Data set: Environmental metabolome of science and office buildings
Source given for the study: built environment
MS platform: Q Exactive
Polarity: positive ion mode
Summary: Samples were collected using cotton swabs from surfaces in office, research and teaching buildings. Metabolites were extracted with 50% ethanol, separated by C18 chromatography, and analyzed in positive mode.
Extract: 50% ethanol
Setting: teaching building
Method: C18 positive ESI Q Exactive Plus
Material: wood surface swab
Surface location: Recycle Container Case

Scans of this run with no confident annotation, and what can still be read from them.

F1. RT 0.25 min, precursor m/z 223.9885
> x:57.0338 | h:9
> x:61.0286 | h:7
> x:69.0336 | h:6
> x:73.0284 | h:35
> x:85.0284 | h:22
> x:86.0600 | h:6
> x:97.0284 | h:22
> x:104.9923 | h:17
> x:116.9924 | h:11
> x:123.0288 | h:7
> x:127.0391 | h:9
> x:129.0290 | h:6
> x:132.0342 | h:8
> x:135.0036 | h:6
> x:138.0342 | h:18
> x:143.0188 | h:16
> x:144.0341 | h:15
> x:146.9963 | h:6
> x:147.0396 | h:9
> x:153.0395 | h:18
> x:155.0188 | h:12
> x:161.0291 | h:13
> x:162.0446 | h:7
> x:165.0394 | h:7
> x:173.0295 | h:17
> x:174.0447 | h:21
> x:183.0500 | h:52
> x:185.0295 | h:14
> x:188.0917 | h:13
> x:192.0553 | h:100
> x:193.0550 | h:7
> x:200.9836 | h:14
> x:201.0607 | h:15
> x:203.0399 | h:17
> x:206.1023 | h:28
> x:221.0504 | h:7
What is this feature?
Likely inorganic or metal-containing ion. A better scan would help confirm this. Confidence 0.78.

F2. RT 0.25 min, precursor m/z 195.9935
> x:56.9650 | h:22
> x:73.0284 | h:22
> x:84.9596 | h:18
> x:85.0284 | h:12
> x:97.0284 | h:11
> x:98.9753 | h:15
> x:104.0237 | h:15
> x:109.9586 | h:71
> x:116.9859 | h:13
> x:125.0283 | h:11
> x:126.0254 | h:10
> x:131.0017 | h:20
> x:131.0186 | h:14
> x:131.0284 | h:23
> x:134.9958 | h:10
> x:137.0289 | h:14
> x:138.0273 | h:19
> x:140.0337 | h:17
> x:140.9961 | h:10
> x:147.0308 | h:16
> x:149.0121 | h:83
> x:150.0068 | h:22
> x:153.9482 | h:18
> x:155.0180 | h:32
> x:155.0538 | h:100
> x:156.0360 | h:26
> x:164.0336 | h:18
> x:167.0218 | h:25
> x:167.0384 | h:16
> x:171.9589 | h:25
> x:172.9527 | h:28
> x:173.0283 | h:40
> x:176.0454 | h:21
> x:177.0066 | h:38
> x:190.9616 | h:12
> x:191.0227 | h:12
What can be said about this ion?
Probably not a sample metabolite as such: iron adduct ion, FeC6H8N2O2+. A better scan would help confirm this. Confidence 0.92.

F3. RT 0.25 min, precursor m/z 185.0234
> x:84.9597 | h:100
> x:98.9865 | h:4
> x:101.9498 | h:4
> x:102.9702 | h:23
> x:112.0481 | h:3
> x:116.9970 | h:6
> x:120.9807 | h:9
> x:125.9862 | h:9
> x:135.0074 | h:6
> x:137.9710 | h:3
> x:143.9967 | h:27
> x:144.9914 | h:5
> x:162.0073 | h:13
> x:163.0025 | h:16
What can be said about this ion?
Probably not a sample metabolite as such: calcium adduct ion, CaC5H9N2O3+. Confidence 0.72.

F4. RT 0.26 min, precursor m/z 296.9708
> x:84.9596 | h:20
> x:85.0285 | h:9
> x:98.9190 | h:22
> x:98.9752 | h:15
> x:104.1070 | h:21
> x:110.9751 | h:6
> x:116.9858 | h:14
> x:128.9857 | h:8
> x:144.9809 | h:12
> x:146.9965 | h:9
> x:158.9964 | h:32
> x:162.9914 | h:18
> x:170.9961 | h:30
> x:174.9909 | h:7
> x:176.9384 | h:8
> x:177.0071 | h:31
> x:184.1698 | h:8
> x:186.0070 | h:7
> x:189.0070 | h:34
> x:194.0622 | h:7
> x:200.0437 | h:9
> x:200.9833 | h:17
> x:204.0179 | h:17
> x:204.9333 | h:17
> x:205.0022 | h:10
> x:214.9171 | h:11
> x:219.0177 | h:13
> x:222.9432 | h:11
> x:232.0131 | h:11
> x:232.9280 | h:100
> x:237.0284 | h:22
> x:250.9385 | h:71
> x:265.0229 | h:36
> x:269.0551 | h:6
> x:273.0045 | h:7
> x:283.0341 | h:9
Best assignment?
By mass alone: 85.0285 C4H5O2+. Formula: undetermined. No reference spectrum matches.

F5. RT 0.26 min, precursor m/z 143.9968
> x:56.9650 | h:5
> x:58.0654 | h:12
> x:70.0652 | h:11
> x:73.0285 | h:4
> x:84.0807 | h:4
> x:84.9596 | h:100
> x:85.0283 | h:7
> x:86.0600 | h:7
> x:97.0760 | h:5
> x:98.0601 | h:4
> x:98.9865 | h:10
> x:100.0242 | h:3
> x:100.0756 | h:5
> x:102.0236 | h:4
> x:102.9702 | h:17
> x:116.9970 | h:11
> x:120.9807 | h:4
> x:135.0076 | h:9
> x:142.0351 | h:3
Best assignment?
Formula: undetermined. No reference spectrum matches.

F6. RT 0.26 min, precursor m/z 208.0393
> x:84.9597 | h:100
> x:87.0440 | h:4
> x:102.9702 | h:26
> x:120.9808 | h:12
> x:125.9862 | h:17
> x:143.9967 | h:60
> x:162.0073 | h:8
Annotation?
Probably not a sample metabolite as such: calcium adduct ion, CaC7H10N3O2+. Confidence 0.80.

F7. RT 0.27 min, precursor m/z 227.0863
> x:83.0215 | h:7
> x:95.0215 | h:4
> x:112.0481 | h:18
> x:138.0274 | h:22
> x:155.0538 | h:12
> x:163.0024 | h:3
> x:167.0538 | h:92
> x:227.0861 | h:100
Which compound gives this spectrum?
Likely siloxane background ion. Confidence 0.95.

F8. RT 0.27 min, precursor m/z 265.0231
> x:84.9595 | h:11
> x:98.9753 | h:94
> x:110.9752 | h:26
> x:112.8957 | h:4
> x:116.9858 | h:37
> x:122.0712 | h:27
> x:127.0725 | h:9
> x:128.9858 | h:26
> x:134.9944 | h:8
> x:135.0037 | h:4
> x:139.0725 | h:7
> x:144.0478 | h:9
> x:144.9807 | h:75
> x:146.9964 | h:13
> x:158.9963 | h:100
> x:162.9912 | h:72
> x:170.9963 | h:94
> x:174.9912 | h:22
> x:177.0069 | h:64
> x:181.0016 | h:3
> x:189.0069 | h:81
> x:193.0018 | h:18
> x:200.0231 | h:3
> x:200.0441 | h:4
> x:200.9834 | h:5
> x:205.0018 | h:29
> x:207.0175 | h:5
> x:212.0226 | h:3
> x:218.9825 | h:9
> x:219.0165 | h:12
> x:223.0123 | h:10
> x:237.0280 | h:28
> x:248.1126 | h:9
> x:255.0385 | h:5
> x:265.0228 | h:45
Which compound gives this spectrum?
Probably not a sample metabolite as such: calcium adduct ion, CaC7H13O8+. Confidence 0.97.

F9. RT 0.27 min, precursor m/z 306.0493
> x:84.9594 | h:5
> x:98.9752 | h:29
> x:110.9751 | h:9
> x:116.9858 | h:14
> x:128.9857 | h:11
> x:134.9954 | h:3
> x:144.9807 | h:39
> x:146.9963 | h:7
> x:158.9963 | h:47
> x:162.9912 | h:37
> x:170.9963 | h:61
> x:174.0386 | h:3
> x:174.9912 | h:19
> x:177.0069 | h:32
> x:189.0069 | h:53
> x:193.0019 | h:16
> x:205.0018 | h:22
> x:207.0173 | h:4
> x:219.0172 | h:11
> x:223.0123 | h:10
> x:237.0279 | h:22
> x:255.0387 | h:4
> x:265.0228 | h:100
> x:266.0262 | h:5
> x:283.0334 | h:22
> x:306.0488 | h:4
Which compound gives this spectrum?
Likely metal adduct ion. Confidence 0.81.

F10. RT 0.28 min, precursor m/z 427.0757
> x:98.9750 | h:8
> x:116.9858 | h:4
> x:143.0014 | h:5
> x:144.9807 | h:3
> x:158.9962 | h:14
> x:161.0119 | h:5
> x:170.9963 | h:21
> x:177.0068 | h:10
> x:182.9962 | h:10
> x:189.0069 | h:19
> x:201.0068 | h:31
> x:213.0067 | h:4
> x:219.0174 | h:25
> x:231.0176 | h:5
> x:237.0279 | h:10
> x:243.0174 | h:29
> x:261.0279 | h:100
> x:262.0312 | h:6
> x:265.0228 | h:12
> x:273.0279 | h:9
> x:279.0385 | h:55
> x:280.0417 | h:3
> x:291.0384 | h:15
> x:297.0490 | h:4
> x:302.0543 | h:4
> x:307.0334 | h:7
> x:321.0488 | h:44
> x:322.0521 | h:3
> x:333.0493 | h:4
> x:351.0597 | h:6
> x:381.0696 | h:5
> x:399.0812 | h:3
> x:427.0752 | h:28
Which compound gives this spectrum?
Losses from the precursor: C6H10O5 to 265.0228. Ranked ion formulas (unconfirmed): C16H21NaO10P+ (97% of fragment height); C11H25O13P2+ (97% of fragment height). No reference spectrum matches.

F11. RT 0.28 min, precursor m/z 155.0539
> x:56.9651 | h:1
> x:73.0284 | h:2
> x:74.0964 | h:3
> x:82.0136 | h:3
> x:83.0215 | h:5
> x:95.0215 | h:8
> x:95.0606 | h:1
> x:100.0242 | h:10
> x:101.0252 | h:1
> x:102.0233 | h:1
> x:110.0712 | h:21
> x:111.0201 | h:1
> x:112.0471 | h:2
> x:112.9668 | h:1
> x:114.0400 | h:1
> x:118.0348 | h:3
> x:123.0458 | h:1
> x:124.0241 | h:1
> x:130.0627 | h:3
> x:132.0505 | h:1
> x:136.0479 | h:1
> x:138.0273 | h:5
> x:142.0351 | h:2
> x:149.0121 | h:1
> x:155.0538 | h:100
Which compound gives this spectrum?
C3H8N4NaO2+; most likely C3H8N4O2 as [M+Na]+. No structure assigned. Confidence 0.74.
Possible structures for C3H8N4O2 [M+Na]+ (probability): methylenediurea, NC(=O)NCNC(N)=O: 0.42 | other: 0.58
Peaks: 95.0215 = C2H4N2NaO+ loss of CH4N2O | 138.0273 = C3H5N3NaO2+ loss of NH3 | 155.0538 = precursor

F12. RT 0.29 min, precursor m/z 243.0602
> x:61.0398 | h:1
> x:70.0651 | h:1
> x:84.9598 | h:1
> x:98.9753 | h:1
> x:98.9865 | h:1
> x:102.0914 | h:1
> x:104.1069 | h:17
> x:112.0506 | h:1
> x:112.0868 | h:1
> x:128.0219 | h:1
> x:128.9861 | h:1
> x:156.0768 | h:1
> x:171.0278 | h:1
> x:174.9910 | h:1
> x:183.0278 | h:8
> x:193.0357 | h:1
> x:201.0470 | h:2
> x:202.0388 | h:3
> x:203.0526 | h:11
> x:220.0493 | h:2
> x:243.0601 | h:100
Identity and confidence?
Ion formula probably C5H12KN6O3+. Another ion of the same compound would help confirm this.

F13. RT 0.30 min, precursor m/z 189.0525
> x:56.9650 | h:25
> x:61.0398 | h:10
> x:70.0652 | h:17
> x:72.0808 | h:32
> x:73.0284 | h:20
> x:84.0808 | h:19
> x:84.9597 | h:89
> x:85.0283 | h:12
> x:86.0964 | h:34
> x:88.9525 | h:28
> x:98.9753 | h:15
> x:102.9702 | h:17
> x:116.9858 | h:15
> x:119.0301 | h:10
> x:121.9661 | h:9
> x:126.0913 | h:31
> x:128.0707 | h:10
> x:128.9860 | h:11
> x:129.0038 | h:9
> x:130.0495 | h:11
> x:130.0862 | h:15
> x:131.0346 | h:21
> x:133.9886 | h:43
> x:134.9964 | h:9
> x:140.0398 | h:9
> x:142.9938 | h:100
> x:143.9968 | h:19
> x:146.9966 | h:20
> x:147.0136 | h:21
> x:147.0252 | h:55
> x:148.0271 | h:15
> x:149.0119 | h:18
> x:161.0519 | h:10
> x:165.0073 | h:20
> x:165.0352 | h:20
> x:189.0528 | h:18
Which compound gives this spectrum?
By mass alone: 85.0283 C4H5O2+, 84.0808 C5H10N+, 73.0284 C3H5O2+, 72.0808 C4H10N+, 70.0652 C4H8N+. Commonly read as 84.0808 (lysine or pipecolate immonium), 70.0652 (proline immonium), though other structures fit. Formula: undetermined. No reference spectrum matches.

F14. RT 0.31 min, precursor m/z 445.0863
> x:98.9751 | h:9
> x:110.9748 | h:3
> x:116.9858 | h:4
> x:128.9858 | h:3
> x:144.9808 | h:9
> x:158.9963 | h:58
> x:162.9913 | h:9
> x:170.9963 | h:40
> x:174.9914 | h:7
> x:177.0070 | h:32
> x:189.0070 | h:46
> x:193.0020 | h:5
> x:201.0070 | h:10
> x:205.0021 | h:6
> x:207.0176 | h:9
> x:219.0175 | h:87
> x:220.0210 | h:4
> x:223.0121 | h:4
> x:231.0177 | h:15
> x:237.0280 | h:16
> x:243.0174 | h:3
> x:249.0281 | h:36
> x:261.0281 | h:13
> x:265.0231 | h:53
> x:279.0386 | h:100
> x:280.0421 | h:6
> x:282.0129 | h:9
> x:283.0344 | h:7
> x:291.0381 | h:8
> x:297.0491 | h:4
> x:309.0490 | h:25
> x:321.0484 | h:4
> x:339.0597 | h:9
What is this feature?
Losses from the precursor: C6H12O6 to 265.0231. Ranked ion formulas (unconfirmed): C16H23NaO11P+ (97% of fragment height); C11H27O14P2+ (97% of fragment height). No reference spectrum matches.

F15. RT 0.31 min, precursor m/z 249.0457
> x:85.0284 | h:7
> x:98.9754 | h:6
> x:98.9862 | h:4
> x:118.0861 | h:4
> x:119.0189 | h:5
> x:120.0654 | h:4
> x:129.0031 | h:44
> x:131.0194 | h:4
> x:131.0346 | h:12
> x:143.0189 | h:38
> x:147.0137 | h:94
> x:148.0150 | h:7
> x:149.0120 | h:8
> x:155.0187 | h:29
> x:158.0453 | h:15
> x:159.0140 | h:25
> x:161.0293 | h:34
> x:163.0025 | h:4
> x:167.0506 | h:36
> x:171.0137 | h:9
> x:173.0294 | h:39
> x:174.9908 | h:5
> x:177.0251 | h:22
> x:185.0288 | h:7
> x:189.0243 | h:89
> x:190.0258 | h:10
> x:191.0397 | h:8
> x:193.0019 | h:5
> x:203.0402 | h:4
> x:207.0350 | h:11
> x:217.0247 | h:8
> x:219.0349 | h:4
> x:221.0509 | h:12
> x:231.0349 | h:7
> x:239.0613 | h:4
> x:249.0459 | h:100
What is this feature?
Losses from the precursor: CO to 221.0509, C2H2O to 207.0350, C2H4O2 to 189.0243. Formula: undetermined. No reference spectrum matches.

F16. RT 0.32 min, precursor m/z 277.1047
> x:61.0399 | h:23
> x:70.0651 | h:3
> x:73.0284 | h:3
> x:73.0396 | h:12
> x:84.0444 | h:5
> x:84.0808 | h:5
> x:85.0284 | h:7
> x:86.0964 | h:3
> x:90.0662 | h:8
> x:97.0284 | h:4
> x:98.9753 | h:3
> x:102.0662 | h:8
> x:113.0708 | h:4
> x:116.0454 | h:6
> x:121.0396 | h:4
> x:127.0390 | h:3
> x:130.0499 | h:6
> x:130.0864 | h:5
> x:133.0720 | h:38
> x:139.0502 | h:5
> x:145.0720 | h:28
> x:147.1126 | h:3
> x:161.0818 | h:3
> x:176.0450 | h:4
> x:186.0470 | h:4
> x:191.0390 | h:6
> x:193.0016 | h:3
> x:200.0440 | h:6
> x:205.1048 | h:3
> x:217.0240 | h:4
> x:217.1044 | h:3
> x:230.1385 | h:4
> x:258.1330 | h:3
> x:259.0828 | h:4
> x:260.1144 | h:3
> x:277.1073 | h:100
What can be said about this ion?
By mass alone: 161.0818 C8H9N4+, 147.1126 C6H15N2O2+, 139.0502 C6H7N2O2+, 130.0864 C6H12NO2+, 130.0499 C5H8NO3+, 127.0390 C6H7O3+, 113.0708 C5H9N2O+, 102.0662 C3H8N3O+, 97.0284 C5H5O2+, 86.0964 C5H12N+, 85.0284 C4H5O2+, 84.0808 C5H10N+, 84.0444 C4H6NO+, 73.0396 C2H5N2O+, 73.0284 C3H5O2+, 70.0651 C4H8N+. Ranked ion formulas (unconfirmed): C11H13N6O3+ (92% of fragment height). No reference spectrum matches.
